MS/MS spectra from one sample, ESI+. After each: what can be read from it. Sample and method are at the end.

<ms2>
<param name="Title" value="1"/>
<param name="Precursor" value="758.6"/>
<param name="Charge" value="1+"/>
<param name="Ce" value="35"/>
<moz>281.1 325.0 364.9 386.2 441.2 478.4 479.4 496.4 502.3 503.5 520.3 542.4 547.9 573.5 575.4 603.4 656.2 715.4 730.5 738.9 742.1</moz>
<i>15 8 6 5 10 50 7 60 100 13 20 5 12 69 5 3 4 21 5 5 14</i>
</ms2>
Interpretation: Tentative composition C42H81NO8P+. This scan alone may not settle the call. Retention 45.2 min.

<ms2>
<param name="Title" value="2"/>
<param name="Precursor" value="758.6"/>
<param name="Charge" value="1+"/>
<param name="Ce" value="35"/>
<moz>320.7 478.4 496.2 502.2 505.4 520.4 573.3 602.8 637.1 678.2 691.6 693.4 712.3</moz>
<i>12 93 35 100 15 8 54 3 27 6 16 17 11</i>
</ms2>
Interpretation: Tentative composition C42H81NO8P+. This scan alone may not settle the call. Retention 45.0 min.

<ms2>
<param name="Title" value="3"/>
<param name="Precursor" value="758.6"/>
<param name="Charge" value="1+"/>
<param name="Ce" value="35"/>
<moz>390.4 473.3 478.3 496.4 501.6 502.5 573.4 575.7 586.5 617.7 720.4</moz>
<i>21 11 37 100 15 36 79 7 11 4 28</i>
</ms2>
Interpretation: Tentative composition C42H81NO8P+. This scan alone may not settle the call. (p = 0.73). Retention 45.1 min.

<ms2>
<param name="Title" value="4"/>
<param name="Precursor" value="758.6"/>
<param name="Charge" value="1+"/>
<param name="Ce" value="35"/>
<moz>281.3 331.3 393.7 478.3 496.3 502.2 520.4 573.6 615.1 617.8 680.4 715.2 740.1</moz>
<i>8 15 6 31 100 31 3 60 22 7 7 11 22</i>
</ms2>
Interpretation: Tentative composition C42H81NO8P+. Retention 44.6 min.

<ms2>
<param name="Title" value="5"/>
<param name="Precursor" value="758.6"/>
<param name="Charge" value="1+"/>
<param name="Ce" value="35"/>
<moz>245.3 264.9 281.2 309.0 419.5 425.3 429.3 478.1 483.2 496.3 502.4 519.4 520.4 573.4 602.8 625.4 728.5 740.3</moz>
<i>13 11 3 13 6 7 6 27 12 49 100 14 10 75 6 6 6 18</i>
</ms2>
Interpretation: Tentative composition C42H81NO8P+. This scan alone may not settle the call. Retention 45.0 min.

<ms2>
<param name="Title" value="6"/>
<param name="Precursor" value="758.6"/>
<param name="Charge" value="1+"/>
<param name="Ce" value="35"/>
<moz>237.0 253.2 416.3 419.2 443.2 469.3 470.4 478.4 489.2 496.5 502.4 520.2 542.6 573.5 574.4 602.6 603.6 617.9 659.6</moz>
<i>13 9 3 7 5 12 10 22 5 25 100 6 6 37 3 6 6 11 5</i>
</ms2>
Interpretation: Tentative composition C42H81NO8P+. This scan alone may not settle the call. Retention 45.3 min.

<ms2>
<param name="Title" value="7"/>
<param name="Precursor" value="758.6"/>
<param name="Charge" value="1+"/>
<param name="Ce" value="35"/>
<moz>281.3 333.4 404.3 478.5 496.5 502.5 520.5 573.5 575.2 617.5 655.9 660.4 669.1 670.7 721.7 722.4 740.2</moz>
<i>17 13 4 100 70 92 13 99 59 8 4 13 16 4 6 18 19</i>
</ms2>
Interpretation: Tentative composition C42H81NO8P+. This scan alone may not settle the call. Retention 45.2 min.

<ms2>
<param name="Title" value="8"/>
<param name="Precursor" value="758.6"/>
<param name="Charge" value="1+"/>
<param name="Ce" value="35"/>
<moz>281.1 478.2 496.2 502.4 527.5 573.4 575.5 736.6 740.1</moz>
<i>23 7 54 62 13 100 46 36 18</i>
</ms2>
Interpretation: Tentative composition C42H81NO8P+. This scan alone may not settle the call. Retention 45.3 min.

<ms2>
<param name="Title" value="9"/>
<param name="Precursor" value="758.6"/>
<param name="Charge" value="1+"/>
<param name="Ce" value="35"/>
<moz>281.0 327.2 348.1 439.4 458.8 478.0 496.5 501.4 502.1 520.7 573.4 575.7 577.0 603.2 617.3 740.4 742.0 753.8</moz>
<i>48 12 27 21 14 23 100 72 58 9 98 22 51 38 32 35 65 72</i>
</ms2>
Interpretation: Tentative composition C42H81NO8P+. This scan alone may not settle the call. Retention 45.2 min.

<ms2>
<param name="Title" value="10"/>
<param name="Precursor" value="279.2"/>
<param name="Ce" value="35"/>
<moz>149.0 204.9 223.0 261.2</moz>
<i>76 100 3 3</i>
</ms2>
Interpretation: Tentative composition C16H23O4+. Retention 45.1 min.

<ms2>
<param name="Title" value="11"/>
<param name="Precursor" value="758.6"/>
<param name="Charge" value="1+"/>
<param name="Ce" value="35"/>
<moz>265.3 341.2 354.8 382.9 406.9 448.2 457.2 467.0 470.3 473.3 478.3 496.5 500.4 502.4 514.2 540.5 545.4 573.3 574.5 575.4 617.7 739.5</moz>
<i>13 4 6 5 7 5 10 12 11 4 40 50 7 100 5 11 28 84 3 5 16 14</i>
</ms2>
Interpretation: Tentative composition C42H81NO8P+. This scan alone may not settle the call. Retention 45.4 min.

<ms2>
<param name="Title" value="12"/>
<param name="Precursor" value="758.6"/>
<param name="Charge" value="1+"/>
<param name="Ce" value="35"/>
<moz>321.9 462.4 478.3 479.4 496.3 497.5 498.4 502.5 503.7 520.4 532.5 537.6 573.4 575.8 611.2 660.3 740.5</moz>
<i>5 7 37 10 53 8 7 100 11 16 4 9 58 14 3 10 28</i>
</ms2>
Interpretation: Tentative composition C42H81NO8P+. This scan alone may not settle the call. (p = 0.73). Retention 45.0 min.

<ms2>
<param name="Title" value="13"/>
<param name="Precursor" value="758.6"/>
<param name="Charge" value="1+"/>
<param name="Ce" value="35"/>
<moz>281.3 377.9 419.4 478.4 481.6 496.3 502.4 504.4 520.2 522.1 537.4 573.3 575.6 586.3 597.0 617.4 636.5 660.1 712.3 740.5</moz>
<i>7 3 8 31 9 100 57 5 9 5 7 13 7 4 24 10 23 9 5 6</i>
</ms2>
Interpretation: Tentative composition C42H81NO8P+. This scan alone may not settle the call. (p = 0.73). Retention 45.2 min.

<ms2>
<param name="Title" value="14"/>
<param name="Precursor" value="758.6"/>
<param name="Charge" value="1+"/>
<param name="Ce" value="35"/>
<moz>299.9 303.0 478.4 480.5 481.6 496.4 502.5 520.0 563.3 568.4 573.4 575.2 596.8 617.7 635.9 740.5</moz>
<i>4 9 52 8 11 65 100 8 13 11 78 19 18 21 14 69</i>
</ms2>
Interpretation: Tentative composition C42H81NO8P+. This scan alone may not settle the call. Retention 45.1 min.

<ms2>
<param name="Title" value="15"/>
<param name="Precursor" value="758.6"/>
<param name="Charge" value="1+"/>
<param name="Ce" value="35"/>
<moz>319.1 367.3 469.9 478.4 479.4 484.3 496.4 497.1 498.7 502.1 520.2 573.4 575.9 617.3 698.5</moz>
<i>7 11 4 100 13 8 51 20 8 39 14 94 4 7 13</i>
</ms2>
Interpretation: Tentative composition C42H81NO8P+. Retention 45.1 min.

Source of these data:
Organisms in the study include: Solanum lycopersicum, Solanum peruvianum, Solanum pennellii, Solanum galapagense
Instrument: LTQ-FT (Thermo Fisher Scientific)
Run details: tissue: fruit; organism: Solanum peruvianum; cultivar: LA3858
Study: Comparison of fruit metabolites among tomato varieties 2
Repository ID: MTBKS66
